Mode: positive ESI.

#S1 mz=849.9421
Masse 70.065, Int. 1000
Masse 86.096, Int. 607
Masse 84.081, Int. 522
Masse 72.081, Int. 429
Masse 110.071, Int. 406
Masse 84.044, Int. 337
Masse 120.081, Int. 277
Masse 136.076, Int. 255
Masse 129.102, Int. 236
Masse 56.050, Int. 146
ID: Fragments with one fitting formula: 136.076 C8H10NO+, 129.102 C6H13N2O+, 120.081 C8H10N+, 110.071 C5H8N3+, 86.096 C5H12N+, 84.081 C5H10N+, 84.044 C4H6NO+, 72.081 C4H10N+, 70.065 C4H8N+, 56.050 C3H6N+. tR 288 s.

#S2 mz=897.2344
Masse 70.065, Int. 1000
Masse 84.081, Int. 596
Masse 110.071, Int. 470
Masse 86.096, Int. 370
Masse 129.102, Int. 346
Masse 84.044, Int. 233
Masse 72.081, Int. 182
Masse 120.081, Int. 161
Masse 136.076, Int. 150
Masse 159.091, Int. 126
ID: Fragments with one fitting formula: 159.091 C10H11N2+, 136.076 C8H10NO+, 129.102 C6H13N2O+, 120.081 C8H10N+, 110.071 C5H8N3+, 86.096 C5H12N+, 84.081 C5H10N+, 84.044 C4H6NO+, 72.081 C4H10N+, 70.065 C4H8N+. tR 290 s.

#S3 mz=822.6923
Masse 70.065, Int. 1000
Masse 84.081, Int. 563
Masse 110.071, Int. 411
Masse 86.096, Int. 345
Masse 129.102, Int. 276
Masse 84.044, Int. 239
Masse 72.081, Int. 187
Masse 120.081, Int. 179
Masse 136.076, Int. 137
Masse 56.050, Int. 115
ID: Fragments with one fitting formula: 136.076 C8H10NO+, 129.102 C6H13N2O+, 120.081 C8H10N+, 110.071 C5H8N3+, 86.096 C5H12N+, 84.081 C5H10N+, 84.044 C4H6NO+, 72.081 C4H10N+, 70.065 C4H8N+, 56.050 C3H6N+. tR 290 s.

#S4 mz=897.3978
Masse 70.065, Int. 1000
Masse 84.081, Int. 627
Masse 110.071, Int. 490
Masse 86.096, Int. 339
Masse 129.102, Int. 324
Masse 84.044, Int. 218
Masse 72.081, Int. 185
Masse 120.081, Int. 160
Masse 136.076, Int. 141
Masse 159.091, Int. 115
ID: Fragments with one fitting formula: 159.091 C10H11N2+, 136.076 C8H10NO+, 129.102 C6H13N2O+, 120.081 C8H10N+, 110.071 C5H8N3+, 86.096 C5H12N+, 84.081 C5H10N+, 84.044 C4H6NO+, 72.081 C4H10N+, 70.065 C4H8N+. tR 289 s.

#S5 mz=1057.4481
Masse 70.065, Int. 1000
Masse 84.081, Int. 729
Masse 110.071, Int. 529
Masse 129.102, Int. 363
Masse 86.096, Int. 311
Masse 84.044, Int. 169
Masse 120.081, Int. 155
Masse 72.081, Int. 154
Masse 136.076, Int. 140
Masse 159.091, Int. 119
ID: Fragments with one fitting formula: 159.091 C10H11N2+, 136.076 C8H10NO+, 129.102 C6H13N2O+, 120.081 C8H10N+, 110.071 C5H8N3+, 86.096 C5H12N+, 84.081 C5H10N+, 84.044 C4H6NO+, 72.081 C4H10N+, 70.065 C4H8N+. tR 289 s.

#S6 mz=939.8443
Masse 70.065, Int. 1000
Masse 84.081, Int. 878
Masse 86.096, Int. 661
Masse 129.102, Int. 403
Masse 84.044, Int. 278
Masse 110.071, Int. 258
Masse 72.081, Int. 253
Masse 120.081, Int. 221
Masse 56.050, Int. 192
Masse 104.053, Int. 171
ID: Fragments with one fitting formula: 120.081 C8H10N+, 86.096 C5H12N+, 84.081 C5H10N+, 84.044 C4H6NO+, 72.081 C4H10N+, 70.065 C4H8N+, 56.050 C3H6N+. tR 281 s.

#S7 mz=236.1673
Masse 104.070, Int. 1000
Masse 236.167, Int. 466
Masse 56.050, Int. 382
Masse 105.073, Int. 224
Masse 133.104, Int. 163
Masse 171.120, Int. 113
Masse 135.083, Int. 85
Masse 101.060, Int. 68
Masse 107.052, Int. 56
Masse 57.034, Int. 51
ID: Tentative formulas, best first: C11H26NO2S+, score 0.73. The first would be C11H25NO2S as [M+H]+. Under C11H26NO2S+: peaks explained: 171.120 C10H19S+, 135.083 C6H15OS+, 133.104 C7H17S+, 107.052 C4H11OS+, 104.070 C4H10NO2+, 101.060 C5H9O2+, 57.034 C3H5O+, 56.050 C3H6N+. tR 285 s.

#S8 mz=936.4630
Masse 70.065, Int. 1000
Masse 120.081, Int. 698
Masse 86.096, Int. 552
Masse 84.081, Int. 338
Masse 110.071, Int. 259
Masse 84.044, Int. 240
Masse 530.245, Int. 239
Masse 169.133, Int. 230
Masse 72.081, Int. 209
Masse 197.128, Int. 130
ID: Fragments with one fitting formula: 120.081 C8H10N+, 110.071 C5H8N3+, 86.096 C5H12N+, 84.081 C5H10N+, 84.044 C4H6NO+, 72.081 C4H10N+, 70.065 C4H8N+. tR 285 s.

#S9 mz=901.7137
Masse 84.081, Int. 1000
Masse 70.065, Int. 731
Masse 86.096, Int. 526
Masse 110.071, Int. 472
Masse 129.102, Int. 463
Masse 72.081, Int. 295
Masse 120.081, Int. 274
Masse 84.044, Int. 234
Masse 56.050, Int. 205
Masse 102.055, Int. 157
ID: Fragments with one fitting formula: 129.102 C6H13N2O+, 120.081 C8H10N+, 110.071 C5H8N3+, 102.055 C4H8NO2+, 86.096 C5H12N+, 84.081 C5H10N+, 84.044 C4H6NO+, 72.081 C4H10N+, 70.065 C4H8N+, 56.050 C3H6N+. tR 282 s.

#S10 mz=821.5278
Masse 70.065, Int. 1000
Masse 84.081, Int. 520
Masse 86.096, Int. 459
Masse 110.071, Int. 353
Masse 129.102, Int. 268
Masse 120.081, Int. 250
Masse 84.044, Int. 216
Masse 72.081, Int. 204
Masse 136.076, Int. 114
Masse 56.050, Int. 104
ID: Fragments with one fitting formula: 136.076 C8H10NO+, 129.102 C6H13N2O+, 120.081 C8H10N+, 110.071 C5H8N3+, 86.096 C5H12N+, 84.081 C5H10N+, 84.044 C4H6NO+, 72.081 C4H10N+, 70.065 C4H8N+, 56.050 C3H6N+. tR 290 s.

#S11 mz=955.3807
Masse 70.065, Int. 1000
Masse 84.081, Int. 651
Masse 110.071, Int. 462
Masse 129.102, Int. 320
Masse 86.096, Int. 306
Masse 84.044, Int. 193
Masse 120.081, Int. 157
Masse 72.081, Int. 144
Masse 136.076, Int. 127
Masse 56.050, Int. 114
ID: Fragments with one fitting formula: 136.076 C8H10NO+, 129.102 C6H13N2O+, 120.081 C8H10N+, 110.071 C5H8N3+, 86.096 C5H12N+, 84.081 C5H10N+, 84.044 C4H6NO+, 72.081 C4H10N+, 70.065 C4H8N+, 56.050 C3H6N+. tR 289 s.

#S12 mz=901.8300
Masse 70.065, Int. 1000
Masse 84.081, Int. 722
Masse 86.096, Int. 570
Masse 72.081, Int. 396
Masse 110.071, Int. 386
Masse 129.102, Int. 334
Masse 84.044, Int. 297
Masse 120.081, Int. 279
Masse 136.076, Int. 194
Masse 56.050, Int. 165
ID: Fragments with one fitting formula: 136.076 C8H10NO+, 129.102 C6H13N2O+, 120.081 C8H10N+, 110.071 C5H8N3+, 86.096 C5H12N+, 84.081 C5H10N+, 84.044 C4H6NO+, 72.081 C4H10N+, 70.065 C4H8N+, 56.050 C3H6N+. tR 287 s.

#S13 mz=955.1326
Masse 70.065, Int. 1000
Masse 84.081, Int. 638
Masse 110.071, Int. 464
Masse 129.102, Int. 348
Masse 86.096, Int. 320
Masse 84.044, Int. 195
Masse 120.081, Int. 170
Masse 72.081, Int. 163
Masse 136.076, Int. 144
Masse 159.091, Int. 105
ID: Fragments with one fitting formula: 159.091 C10H11N2+, 136.076 C8H10NO+, 129.102 C6H13N2O+, 120.081 C8H10N+, 110.071 C5H8N3+, 86.096 C5H12N+, 84.081 C5H10N+, 84.044 C4H6NO+, 72.081 C4H10N+, 70.065 C4H8N+. tR 288 s.

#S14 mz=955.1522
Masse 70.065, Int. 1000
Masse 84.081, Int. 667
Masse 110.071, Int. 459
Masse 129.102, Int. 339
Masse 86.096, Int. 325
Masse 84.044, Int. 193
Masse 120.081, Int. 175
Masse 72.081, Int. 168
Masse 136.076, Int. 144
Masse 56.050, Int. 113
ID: Fragments with one fitting formula: 136.076 C8H10NO+, 129.102 C6H13N2O+, 120.081 C8H10N+, 110.071 C5H8N3+, 86.096 C5H12N+, 84.081 C5H10N+, 84.044 C4H6NO+, 72.081 C4H10N+, 70.065 C4H8N+, 56.050 C3H6N+. tR 290 s.

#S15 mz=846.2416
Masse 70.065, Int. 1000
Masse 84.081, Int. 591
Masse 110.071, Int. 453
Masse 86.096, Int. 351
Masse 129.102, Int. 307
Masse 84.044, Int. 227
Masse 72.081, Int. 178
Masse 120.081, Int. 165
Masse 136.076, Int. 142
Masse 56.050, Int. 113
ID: Fragments with one fitting formula: 136.076 C8H10NO+, 129.102 C6H13N2O+, 120.081 C8H10N+, 110.071 C5H8N3+, 86.096 C5H12N+, 84.081 C5H10N+, 84.044 C4H6NO+, 72.081 C4H10N+, 70.065 C4H8N+, 56.050 C3H6N+. tR 289 s.

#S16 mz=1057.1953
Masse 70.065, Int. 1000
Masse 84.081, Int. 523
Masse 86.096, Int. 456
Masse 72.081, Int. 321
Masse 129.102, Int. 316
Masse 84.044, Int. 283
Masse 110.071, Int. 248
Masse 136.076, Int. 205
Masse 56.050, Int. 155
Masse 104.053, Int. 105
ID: Fragments with one fitting formula: 136.076 C8H10NO+, 129.102 C6H13N2O+, 110.071 C5H8N3+, 86.096 C5H12N+, 84.081 C5H10N+, 84.044 C4H6NO+, 72.081 C4H10N+, 70.065 C4H8N+, 56.050 C3H6N+. tR 280 s.

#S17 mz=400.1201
Masse 355.062, Int. 1000 <C19H15O5S+ (C2H7N lost)>
Masse 261.021, Int. 614 <C13H9O4S+>
Masse 141.070, Int. 192 <C11H9+>
Masse 273.089, Int. 107 <C19H13O2+>
Masse 153.000, Int. 106 <C7H5O2S+>
Masse 109.029, Int. 71 <C6H5O2+>
Masse 197.060, Int. 71 <C13H9O2+>
Masse 181.065, Int. 68 <C13H9O+>
Masse 268.290, Int. 60
Masse 355.961, Int. 56
ID: Best ion formula, uncertain: C21H22NO5S+. tR 279 s.

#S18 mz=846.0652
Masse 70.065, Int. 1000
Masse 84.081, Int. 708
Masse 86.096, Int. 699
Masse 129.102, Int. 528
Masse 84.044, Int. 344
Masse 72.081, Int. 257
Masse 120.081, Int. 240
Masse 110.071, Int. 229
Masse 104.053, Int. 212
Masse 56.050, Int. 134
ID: Fragments with one fitting formula: 129.102 C6H13N2O+, 120.081 C8H10N+, 86.096 C5H12N+, 84.081 C5H10N+, 84.044 C4H6NO+, 72.081 C4H10N+, 70.065 C4H8N+, 56.050 C3H6N+. tR 283 s.

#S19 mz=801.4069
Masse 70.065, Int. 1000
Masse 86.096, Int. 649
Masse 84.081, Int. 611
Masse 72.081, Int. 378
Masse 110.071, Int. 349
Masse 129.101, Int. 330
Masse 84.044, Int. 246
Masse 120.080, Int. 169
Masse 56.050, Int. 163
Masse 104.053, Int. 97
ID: Fragments with one fitting formula: 120.080 C8H10N+, 86.096 C5H12N+, 84.081 C5H10N+, 84.044 C4H6NO+, 72.081 C4H10N+, 70.065 C4H8N+, 56.050 C3H6N+. tR 279 s.

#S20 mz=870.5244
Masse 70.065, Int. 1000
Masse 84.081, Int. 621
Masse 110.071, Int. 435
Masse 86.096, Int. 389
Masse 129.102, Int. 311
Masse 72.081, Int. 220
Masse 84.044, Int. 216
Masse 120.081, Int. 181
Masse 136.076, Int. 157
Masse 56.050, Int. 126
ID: Fragments with one fitting formula: 136.076 C8H10NO+, 129.102 C6H13N2O+, 120.081 C8H10N+, 110.071 C5H8N3+, 86.096 C5H12N+, 84.081 C5H10N+, 84.044 C4H6NO+, 72.081 C4H10N+, 70.065 C4H8N+, 56.050 C3H6N+. tR 290 s.

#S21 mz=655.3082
Masse 120.081, Int. 1000 <C8H10N+>
Masse 177.102, Int. 410 <C10H13N2O+>
Masse 86.096, Int. 374 <C5H12N+>
Masse 262.118, Int. 229 <C13H16N3O3+>
Masse 205.097, Int. 221 <C11H13N2O2+>
Masse 347.207, Int. 132
Masse 375.202, Int. 117
Masse 143.118, Int. 109 <C7H15N2O+>
Masse 70.065, Int. 84 <C4H8N+>
Masse 494.275, Int. 77
ID: Tentatively CC(C)CC(NC(=O)CNC(=O)C(Cc1ccccc1)NC(=O)CN)C(=O)NC(Cc1ccccc1)C(=O)NC(CC(=O)O)C(=O)O or a related isomer (C32H42N6O9, [M+H]+). Likely class: Polypeptides. tR 284 s.
Ranked candidates for C32H42N6O9 [M+H]+: CC(C)CC(NC(=O)CNC(=O)C(Cc1ccccc1)NC(=O)CN)C(=O)NC(Cc1ccccc1)C(=O)NC(CC(=O)O)C(=O)O, p=35% | CCC(C)C(NC(=O)CNC(=O)C(Cc1ccccc1)NC(=O)CN)C(=O)NC(Cc1ccccc1)C(=O)NC(CC(=O)O)C(=O)O (in silico), p=3% | not listed, p=62%

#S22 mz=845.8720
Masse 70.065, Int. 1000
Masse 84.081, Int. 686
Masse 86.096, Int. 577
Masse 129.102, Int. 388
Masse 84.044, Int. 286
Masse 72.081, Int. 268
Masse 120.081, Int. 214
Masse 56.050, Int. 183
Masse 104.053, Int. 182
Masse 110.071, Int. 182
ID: Fragments with one fitting formula: 129.102 C6H13N2O+, 120.081 C8H10N+, 110.071 C5H8N3+, 86.096 C5H12N+, 84.081 C5H10N+, 84.044 C4H6NO+, 72.081 C4H10N+, 70.065 C4H8N+, 56.050 C3H6N+. tR 280 s.

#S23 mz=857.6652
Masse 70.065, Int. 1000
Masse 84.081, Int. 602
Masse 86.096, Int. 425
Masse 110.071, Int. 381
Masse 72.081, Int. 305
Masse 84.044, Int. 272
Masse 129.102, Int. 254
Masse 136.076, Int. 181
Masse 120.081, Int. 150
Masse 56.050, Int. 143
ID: Fragments with one fitting formula: 136.076 C8H10NO+, 129.102 C6H13N2O+, 120.081 C8H10N+, 110.071 C5H8N3+, 86.096 C5H12N+, 84.081 C5H10N+, 84.044 C4H6NO+, 72.081 C4H10N+, 70.065 C4H8N+, 56.050 C3H6N+. tR 288 s.

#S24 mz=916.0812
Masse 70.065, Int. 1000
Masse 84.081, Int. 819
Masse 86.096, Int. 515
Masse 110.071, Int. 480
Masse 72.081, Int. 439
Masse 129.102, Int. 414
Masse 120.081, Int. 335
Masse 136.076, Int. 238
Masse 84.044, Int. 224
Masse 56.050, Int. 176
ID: Fragments with one fitting formula: 136.076 C8H10NO+, 129.102 C6H13N2O+, 120.081 C8H10N+, 110.071 C5H8N3+, 86.096 C5H12N+, 84.081 C5H10N+, 84.044 C4H6NO+, 72.081 C4H10N+, 70.065 C4H8N+, 56.050 C3H6N+. tR 290 s.

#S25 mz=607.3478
Masse 86.096, Int. 1000 <C5H12N+>
Masse 356.164, Int. 343 <C16H26N3O4S+>
Masse 72.081, Int. 330 <C4H10N+>
Masse 455.232, Int. 273 <C23H37NO6S+•>
Masse 146.063, Int. 233 <C6H12NOS+>
Masse 104.053, Int. 214 <C4H10NS+>
Masse 287.142, Int. 150
Masse 74.060, Int. 128 <C3H8NO+>
Masse 56.050, Int. 126 <C3H6N+>
Masse 374.172, Int. 126
ID: Ion C26H51N6O8S+, likely [M+NH4]+ of C26H47N5O8S; structure open. tR 284 s.
Ranked candidates for C26H47N5O8S [M+NH4]+: CSCCC(NC(C)=O)C(=O)NC(CC(C)C)C(=O)NC(CO)C(=O)NC(C(=O)NC(C(=O)O)C(C)C)C(C)C (in silico), p=11% | not listed, p=89%

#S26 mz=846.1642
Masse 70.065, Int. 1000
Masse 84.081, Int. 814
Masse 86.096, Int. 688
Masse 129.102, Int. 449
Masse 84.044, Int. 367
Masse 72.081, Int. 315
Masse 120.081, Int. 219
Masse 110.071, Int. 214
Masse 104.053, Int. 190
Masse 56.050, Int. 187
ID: Fragments with one fitting formula: 129.102 C6H13N2O+, 120.081 C8H10N+, 86.096 C5H12N+, 84.081 C5H10N+, 84.044 C4H6NO+, 72.081 C4H10N+, 70.065 C4H8N+, 56.050 C3H6N+. tR 279 s.

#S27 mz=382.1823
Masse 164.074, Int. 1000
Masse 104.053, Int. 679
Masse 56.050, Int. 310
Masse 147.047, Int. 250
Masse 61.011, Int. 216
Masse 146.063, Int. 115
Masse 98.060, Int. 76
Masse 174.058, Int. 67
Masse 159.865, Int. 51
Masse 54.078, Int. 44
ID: Fragments with one fitting formula: 98.060 C5H8NO+, 56.050 C3H6N+. Tentative formulas, best first: C23H28NO2S+, score 0.18. tR 286 s.

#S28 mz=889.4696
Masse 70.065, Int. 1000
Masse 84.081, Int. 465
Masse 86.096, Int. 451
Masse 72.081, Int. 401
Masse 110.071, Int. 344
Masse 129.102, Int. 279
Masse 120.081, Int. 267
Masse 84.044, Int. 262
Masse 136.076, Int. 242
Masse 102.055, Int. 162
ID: Fragments with one fitting formula: 136.076 C8H10NO+, 129.102 C6H13N2O+, 120.081 C8H10N+, 110.071 C5H8N3+, 102.055 C4H8NO2+, 86.096 C5H12N+, 84.081 C5H10N+, 84.044 C4H6NO+, 72.081 C4H10N+, 70.065 C4H8N+. tR 288 s.

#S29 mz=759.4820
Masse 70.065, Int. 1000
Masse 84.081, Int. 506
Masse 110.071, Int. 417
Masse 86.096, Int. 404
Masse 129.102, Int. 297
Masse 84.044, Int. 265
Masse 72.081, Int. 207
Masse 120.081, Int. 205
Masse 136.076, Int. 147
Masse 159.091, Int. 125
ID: Fragments with one fitting formula: 159.091 C10H11N2+, 136.076 C8H10NO+, 129.102 C6H13N2O+, 120.081 C8H10N+, 110.071 C5H8N3+, 86.096 C5H12N+, 84.081 C5H10N+, 84.044 C4H6NO+, 72.081 C4H10N+, 70.065 C4H8N+. tR 290 s.

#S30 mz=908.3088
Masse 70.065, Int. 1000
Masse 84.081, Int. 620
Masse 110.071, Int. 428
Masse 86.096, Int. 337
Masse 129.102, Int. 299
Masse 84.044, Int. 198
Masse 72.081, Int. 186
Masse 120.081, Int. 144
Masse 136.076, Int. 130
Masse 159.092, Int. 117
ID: Fragments with one fitting formula: 159.092 C10H11N2+, 136.076 C8H10NO+, 129.102 C6H13N2O+, 120.081 C8H10N+, 86.096 C5H12N+, 84.081 C5H10N+, 84.044 C4H6NO+, 72.081 C4H10N+, 70.065 C4H8N+. tR 289 s.

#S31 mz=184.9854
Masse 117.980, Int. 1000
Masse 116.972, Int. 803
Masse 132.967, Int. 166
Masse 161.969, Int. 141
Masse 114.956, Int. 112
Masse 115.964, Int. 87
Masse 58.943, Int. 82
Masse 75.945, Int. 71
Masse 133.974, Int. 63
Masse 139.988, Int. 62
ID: Likely inorganic or metal-containing ion. tR 286 s.

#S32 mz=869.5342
Masse 70.065, Int. 1000 <C4H8N+>
Masse 86.096, Int. 570 <C5H12N+>
Masse 84.081, Int. 467 <C5H10N+>
Masse 72.081, Int. 372 <C4H10N+>
Masse 84.044, Int. 353 <C4H6NO+>
Masse 110.071, Int. 333 <C5H8N3+>
Masse 129.102, Int. 234 <C6H13N2O+>
Masse 136.076, Int. 231 <C8H10NO+>
Masse 120.081, Int. 213 <C8H10N+>
Masse 56.050, Int. 135 <C3H6N+>
ID: Best ion formula, uncertain: C44H74N6NaO10+. This ion alone may not settle the call. tR 288 s.

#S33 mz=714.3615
Masse 585.319, Int. 1000 <C29H49N2O8S+>
Masse 714.363, Int. 910 <precursor>
Masse 162.022, Int. 907 <C5H8NO3S+>
Masse 353.246, Int. 622
Masse 95.085, Int. 470 <C7H11+>
Masse 116.017, Int. 419 <C4H6NOS+>
Masse 482.292, Int. 396
Masse 371.256, Int. 378
Masse 76.021, Int. 367 <C2H6NS+>
Masse 144.011, Int. 312 <C5H6NO2S+>
ID: Ion C34H56N3O11S+, likely [M+H]+ of C34H55N3O11S; structure open. tR 281 s.
Ranked candidates for C34H55N3O11S [M+H]+: CC(C(CC(=O)O)SCC(NC(=O)CCC(N)C(=O)O)C(=O)NCC(=O)O)C1CCC2C3C(O)C(O)C4CC(O)CCC4(C)C3CCC12C (in silico), p=15% | not listed, p=85%

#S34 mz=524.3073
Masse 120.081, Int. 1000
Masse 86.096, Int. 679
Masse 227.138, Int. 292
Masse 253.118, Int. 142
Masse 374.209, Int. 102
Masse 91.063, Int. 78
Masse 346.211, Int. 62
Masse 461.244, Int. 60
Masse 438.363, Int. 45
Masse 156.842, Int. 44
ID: Fragments with one fitting formula: 120.081 C8H10N+, 86.096 C5H12N+. tR 285 s.

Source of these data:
Sample origin: Mus musculus
Acquired on: Q Exactive
Preparation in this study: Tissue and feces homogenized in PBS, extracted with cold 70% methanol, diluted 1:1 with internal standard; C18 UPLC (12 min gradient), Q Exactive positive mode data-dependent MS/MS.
This injection: extract: 70% methanol; material: liver; genotype: Baat knockout
Dataset: BAAT knockout mouse metabolome
MassIVE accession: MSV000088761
